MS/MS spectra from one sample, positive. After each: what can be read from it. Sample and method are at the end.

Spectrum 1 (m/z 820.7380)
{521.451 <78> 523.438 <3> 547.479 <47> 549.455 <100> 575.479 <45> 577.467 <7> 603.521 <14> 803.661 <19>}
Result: The ion is C51H98NO6+. This scan alone may not settle the call. Observed at 1623 s.

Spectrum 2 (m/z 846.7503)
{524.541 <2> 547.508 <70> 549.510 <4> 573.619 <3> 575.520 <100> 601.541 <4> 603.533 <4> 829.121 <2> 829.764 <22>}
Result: Tentative composition C53H100NO6+. Observed at 1624 s.

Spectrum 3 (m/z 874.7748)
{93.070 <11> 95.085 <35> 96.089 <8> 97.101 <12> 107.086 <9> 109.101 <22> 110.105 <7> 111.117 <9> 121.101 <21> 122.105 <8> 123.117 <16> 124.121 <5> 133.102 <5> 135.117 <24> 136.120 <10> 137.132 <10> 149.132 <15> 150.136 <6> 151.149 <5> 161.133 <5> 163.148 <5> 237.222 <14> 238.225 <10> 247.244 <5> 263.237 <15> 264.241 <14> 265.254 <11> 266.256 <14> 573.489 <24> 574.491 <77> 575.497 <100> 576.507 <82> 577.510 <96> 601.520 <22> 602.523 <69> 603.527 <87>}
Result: Tentative composition C55H102NO6+. The selected precursor is its M+2 isotope peak. Observed at 1629 s.

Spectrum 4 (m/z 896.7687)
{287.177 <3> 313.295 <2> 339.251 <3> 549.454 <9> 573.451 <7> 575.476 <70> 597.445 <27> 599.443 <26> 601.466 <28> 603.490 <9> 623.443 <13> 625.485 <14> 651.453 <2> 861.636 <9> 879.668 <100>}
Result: Tentative composition C57H102NO6+. Much of the strong signal is not assigned to this ion. Observed at 1621 s.

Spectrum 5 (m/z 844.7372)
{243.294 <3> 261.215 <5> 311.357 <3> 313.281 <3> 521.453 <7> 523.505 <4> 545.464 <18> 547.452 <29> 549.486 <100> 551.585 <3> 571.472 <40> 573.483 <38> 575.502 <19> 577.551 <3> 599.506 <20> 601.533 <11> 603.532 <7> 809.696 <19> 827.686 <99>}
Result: Tentative composition C53H98NO6+. Observed at 1615 s.
Fragment ions: 549.486: C35H65O4+ | 571.472: C37H63O4+ | 575.502: C37H67O4+ | 599.506: C39H67O4+

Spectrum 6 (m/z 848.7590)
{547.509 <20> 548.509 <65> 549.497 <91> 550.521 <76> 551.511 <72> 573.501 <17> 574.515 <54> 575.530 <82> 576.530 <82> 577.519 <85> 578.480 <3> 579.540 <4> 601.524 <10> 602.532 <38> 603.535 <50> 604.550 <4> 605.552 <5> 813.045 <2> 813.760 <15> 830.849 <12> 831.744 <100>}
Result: Tentative composition C53H100NO6+. The selected precursor is its M+2 isotope peak. Observed at 1627 s.

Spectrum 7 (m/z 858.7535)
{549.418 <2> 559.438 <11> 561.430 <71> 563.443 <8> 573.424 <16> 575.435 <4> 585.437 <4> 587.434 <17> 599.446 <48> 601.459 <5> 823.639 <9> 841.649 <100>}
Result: The ion is C54H100NO6+. This scan alone may not settle the call. Much of the strong signal is not assigned to this ion. Observed at 1617 s.

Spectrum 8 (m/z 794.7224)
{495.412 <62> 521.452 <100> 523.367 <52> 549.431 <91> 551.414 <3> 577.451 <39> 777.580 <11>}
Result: Tentative composition C49H96NO6+. Much of the strong signal is not assigned to this ion. Observed at 1624 s.

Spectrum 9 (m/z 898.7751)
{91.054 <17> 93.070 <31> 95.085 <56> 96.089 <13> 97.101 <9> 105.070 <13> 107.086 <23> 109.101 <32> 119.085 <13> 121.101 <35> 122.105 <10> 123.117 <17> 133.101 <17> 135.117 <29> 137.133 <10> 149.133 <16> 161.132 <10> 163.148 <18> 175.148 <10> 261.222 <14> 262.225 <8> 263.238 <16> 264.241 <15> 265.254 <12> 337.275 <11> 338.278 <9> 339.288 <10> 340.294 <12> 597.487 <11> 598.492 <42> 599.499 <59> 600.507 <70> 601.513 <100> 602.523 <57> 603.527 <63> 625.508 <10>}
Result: The ion is C57H102NO6+. The selected precursor is its M+2 isotope peak. Observed at 1617 s.

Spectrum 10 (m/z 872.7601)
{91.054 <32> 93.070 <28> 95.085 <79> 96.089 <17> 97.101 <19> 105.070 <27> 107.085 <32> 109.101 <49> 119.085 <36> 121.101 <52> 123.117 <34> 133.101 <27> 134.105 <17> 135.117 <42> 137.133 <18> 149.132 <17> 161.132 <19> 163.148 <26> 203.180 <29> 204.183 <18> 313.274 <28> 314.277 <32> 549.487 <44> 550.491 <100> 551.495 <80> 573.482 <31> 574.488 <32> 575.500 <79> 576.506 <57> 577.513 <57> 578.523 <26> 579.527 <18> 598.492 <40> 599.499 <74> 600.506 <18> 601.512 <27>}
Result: The ion is C55H100NO6+. The selected precursor is its M+2 isotope peak. Observed at 1621 s.

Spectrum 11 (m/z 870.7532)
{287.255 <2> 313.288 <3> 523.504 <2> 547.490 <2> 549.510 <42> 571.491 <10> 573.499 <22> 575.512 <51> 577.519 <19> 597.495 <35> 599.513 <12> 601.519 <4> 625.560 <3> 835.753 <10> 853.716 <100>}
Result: The ion is C55H100NO6+. Observed at 1619 s.

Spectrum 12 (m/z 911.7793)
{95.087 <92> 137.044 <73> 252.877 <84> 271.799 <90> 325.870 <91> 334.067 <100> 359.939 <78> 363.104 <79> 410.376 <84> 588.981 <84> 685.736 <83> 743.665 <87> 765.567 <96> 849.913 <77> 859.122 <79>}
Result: The ion is C57H103N2O6+. This ion alone may not settle the call. Observed at 1618 s.

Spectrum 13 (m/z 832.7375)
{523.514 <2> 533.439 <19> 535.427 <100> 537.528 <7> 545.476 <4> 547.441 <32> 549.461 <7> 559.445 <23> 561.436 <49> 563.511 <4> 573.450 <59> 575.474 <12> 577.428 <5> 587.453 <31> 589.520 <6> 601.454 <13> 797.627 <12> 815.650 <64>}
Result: Tentative composition C52H98NO6+. Much of the strong signal is not assigned to this ion. Observed at 1615 s.

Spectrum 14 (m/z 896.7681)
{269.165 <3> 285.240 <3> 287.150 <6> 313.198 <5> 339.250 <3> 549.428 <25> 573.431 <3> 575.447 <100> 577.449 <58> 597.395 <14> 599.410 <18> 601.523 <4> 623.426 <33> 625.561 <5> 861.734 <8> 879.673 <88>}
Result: Tentative composition C57H102NO6+. Much of the strong signal is not assigned to this ion. Observed at 1631 s.

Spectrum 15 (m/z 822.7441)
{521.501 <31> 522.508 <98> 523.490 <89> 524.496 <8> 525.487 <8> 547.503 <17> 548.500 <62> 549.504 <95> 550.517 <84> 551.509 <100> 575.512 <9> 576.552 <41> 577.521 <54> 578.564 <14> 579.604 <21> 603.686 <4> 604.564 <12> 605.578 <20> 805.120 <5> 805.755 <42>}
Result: The ion is C51H98NO6+. The selected precursor is its M+2 isotope peak. Observed at 1626 s.

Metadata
Acquired on: LTQ Velos ETD
Sample: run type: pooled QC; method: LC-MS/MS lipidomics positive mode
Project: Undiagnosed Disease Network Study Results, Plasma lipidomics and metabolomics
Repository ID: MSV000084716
